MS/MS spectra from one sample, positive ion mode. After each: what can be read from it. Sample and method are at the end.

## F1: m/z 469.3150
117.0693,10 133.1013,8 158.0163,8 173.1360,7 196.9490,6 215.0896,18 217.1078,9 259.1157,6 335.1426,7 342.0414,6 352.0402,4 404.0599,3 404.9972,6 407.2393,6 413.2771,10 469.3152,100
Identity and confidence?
Fragments with one fitting formula: 133.1013 C10H13+, 117.0693 C9H9+. tR 4.1 min.

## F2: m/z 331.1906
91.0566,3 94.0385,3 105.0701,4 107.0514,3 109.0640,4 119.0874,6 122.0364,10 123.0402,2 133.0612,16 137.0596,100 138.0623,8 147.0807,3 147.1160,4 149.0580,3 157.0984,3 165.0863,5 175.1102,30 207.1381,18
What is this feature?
[M+H]+ of C20H26O4; best candidate, uncertain: dihydroguaiaretic acid, COc1cc(CC(C)C(C)Cc2ccc(O)c(OC)c2)ccc1O. This scan alone may not settle the call. tR 4.2 min.
Peaks:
- 122.0364: C7H6O2+•
- 137.0596: C8H9O2+
- 207.1381: C13H19O2+
Ranked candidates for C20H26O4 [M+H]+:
- dihydroguaiaretic acid, COc1cc(CC(C)C(C)Cc2ccc(O)c(OC)c2)ccc1O: 0.67
- dimethylnordihydroguarierate acid, COc1ccc(CC(C)C(C)Cc2ccc(OC)c(O)c2)cc1O: 0.03
- none of these: 0.30

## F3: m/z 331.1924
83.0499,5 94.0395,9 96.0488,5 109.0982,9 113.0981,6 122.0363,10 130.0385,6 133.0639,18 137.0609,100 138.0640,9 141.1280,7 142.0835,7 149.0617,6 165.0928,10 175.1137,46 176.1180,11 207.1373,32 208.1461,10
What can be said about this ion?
Ion formula C20H27O4+; adduct and structure open. This scan alone may not settle the call. tR 4.3 min.

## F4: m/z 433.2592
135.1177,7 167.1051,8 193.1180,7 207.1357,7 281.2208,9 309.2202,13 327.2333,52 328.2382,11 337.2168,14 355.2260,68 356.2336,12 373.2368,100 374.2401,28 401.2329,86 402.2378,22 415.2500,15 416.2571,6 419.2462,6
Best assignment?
Likely formula C25H36O6 ([M+H]+, ion C25H37O6+). tR 4.3 min.
Peaks:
- 135.1177: C10H15+
- 309.2202: C22H29O+
- 327.2333: C22H31O2+
- 337.2168: C23H29O2+
- 355.2260: C23H31O3+
- 356.2336: C23H32O3+•
- 373.2368: C23H33O4+
- 401.2329: C24H33O5+
- 415.2500: C25H35O5+

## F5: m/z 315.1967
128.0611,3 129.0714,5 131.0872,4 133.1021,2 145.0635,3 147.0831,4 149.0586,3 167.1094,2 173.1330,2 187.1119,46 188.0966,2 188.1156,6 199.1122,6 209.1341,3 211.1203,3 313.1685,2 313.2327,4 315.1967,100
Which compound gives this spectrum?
[M+H]+ of C20H26O3; probably CC(C)c1ccc2c(c1)C(=O)CC1C(C)(C(=O)O)CCCC21C or a near isomer. Likely class: Prenol lipids. tR 4.5 min.
Peaks:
- 133.1021: C10H13+
- 145.0635: C10H9O+
- 149.0586: C9H9O2+
- 173.1330: C13H17+
- 187.1119: C13H15O+
- 199.1122: C14H15O+
- 315.1967: precursor
Ranked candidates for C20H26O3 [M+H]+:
- CC(C)c1ccc2c(c1)C(=O)CC1C(C)(C(=O)O)CCCC21C: 0.47
- none of these: 0.53

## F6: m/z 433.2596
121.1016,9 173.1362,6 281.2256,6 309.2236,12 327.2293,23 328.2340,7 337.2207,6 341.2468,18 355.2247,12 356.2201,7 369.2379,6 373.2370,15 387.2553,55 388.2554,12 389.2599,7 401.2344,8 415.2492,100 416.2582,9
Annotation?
Likely formula C25H36O6 ([M+H]+, ion C25H37O6+). tR 4.5 min.
Peaks:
- 121.1016: C9H13+
- 281.2256: C21H29+
- 327.2293: C22H31O2+
- 341.2468: C23H33O2+
- 355.2247: C23H31O3+
- 373.2370: C23H33O4+
- 401.2344: C24H33O5+
- 415.2492: C25H35O5+

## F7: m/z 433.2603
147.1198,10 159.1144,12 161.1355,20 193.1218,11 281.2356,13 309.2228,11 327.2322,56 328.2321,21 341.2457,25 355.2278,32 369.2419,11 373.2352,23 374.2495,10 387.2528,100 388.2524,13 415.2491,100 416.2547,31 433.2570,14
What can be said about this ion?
Likely formula C25H36O6 ([M+H]+, ion C25H37O6+). This scan alone may not settle the call. tR 4.5 min.
Peaks:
- 193.1218: C12H17O2+
- 309.2228: C22H29O+
- 327.2322: C22H31O2+
- 341.2457: C23H33O2+
- 355.2278: C23H31O3+
- 369.2419: C24H33O3+
- 373.2352: C23H33O4+
- 387.2528: C24H35O4+
- 415.2491: C25H35O5+
- 433.2570: precursor

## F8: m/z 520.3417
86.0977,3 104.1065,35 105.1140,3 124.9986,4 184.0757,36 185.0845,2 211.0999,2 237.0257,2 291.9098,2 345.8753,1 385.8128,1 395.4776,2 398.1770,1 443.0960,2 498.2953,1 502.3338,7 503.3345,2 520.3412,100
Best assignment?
Tentatively the lipid LPC 18:2 (C26H50NO7P, [M+H]+). tR 4.5 min.
Peaks:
- 104.1065: C5H14NO+
- 124.9986: C2H6O4P+
- 184.0757: C12H10NO+
- 520.3412: precursor

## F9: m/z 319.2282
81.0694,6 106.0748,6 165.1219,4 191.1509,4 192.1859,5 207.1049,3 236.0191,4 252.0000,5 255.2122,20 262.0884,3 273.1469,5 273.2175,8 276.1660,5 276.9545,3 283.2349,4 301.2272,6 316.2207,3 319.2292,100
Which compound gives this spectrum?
Neutral losses: CH2O2 + H2O to 255.2122. Fragments with one fitting formula: 81.0694 C6H9+. tR 4.8 min.

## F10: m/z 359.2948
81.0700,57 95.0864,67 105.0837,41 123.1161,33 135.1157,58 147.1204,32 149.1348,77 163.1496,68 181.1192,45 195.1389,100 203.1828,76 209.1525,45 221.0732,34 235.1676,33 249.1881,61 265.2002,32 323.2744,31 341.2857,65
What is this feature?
Neutral losses: 2 H2O to 323.2744. Fragments with one fitting formula: 123.1161 C9H15+, 95.0864 C7H11+, 81.0700 C6H9+. tR 5.0 min.

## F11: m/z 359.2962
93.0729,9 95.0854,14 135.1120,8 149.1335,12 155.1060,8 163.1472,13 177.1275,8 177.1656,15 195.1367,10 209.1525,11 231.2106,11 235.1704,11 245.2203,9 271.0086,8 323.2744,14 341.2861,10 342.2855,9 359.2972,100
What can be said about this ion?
Neutral losses: H2O to 341.2861, 2 H2O to 323.2744. Fragments with one fitting formula: 135.1120 C5H15N2O2+, 95.0854 C7H11+. tR 5.1 min.

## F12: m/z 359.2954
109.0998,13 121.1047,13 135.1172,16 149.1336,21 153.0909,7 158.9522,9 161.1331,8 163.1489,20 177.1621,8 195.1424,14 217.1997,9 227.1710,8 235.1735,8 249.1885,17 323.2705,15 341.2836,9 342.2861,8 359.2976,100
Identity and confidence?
Neutral losses: H2O to 341.2836. Fragments with one fitting formula: 163.1489 C12H19+, 161.1331 C12H17+, 135.1172 C10H15+. tR 5.1 min.

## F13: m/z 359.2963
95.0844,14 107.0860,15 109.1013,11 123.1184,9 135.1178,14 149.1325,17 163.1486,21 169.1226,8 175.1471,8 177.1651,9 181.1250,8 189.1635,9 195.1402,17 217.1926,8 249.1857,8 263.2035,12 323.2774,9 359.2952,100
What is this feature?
[M+H-H2O]+ of C24H40O3; best candidate, uncertain: Lithocholic acid, CC(CCC(=O)O)C1CCC2C3CCC4CC(O)CCC4(C)C3CCC12C. Likely class: Steroids and steroid derivatives. tR 5.2 min.
Peaks:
- 95.0844: C7H11+
- 107.0860: C8H11+
- 109.1013: C8H13+
- 135.1178: C10H15+
- 149.1325: C11H17+
- 163.1486: C12H19+
- 169.1226: C10H17O2+
- 175.1471: C13H19+
- 189.1635: C14H21+
- 249.1857: C16H25O2+
- 359.2952: precursor
Ranked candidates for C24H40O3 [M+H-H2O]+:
- Lithocholic acid, CC(CCC(=O)O)C1CCC2C3CCC4CC(O)CCC4(C)C3CCC12C: 0.51
- CC(CCC(=O)O)C1CCC2C3CCC4(O)CCCCC4(C)C3CCC12C: 0.04
- CC(CCC(=O)O)C1CCC2C3CCC4CCCC(O)C4(C)C3CCC12C: 0.04
- none of these: 0.41

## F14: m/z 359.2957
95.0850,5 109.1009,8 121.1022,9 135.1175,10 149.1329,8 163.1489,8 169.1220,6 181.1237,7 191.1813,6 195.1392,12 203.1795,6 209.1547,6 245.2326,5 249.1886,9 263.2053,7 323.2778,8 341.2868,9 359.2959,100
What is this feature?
Ion formula C24H39O2+; adduct and structure open. This scan alone may not settle the call. tR 5.2 min.

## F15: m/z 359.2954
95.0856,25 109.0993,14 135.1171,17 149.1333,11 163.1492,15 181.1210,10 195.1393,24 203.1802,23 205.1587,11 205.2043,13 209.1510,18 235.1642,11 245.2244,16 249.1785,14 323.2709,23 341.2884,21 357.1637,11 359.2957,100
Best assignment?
Ion formula C24H39O2+; adduct and structure open. tR 5.2 min.

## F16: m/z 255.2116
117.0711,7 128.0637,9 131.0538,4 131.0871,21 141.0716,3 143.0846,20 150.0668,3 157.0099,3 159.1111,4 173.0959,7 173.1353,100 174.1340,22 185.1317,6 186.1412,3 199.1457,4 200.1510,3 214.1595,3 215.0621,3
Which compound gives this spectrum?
Tentative composition C19H27+. May be an in-source fragment. Some main peaks are unassigned, so the spectrum may be mixed. tR 5.4 min.

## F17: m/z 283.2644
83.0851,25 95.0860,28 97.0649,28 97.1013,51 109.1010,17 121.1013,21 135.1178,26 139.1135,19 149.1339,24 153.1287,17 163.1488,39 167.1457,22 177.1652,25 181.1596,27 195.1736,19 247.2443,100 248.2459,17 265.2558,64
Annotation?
Ion formula C18H35O2+; adduct and structure open. This scan alone may not settle the call. tR 5.4 min.

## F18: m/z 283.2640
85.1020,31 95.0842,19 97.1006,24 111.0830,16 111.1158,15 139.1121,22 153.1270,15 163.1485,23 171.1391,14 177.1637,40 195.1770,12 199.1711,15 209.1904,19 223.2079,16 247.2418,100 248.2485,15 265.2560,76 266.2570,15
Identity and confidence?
Ion formula C18H35O2+; adduct and structure open. tR 5.5 min.

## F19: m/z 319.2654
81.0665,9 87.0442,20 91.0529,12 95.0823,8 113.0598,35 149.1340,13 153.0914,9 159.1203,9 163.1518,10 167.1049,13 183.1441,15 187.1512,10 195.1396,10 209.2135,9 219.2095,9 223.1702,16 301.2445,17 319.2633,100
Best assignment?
Ion formula C21H35O2+; adduct and structure open. This scan alone may not settle the call. tR 5.6 min.

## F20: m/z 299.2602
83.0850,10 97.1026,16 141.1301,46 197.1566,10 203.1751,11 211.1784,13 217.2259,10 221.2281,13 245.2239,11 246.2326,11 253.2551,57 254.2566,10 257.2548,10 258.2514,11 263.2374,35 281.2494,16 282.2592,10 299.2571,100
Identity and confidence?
Ion formula C18H35O3+; adduct and structure open. This scan alone may not settle the call. tR 5.6 min.

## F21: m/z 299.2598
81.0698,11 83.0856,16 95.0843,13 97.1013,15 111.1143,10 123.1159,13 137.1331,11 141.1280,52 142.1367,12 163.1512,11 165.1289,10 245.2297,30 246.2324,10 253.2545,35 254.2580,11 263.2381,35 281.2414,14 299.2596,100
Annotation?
Ion formula C18H35O3+; adduct and structure open. This scan alone may not settle the call. tR 5.6 min.

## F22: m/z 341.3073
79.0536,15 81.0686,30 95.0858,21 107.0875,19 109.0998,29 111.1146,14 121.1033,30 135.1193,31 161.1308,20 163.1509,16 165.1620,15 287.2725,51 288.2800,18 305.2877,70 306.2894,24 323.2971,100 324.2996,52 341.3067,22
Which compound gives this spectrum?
Ion formula C21H41O3+; adduct and structure open. This scan alone may not settle the call. tR 5.7 min.

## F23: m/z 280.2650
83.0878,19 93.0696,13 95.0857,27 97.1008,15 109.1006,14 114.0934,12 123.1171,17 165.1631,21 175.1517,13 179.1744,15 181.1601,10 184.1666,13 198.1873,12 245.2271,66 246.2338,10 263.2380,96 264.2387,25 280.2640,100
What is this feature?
Tentative composition C18H34NO+. tR 5.8 min.
Peaks:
- 93.0696: C7H9+
- 95.0857: C7H11+
- 97.1008: C7H13+
- 109.1006: C8H13+
- 123.1171: C9H15+
- 165.1631: C12H21+
- 245.2271: C18H29+
- 246.2338: C18H30+•
- 263.2380: C18H31O+
- 280.2640: precursor

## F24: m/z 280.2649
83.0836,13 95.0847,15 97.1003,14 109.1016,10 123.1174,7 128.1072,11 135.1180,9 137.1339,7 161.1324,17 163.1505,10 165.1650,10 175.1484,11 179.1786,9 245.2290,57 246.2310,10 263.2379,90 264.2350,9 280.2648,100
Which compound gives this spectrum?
Likely formula C18H33NO ([M+H]+, ion C18H34NO+). tR 5.8 min.
Peaks:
- 95.0847: C7H11+
- 97.1003: C7H13+
- 109.1016: C8H13+
- 123.1174: C9H15+
- 128.1072: C7H14NO+
- 179.1786: C13H23+
- 263.2379: C18H31O+
- 280.2648: precursor

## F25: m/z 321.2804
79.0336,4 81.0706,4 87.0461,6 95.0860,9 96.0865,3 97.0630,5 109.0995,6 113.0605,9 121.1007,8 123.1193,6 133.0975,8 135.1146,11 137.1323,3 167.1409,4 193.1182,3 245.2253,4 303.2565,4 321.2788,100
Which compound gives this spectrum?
Tentative composition C21H37O2+. tR 5.8 min.
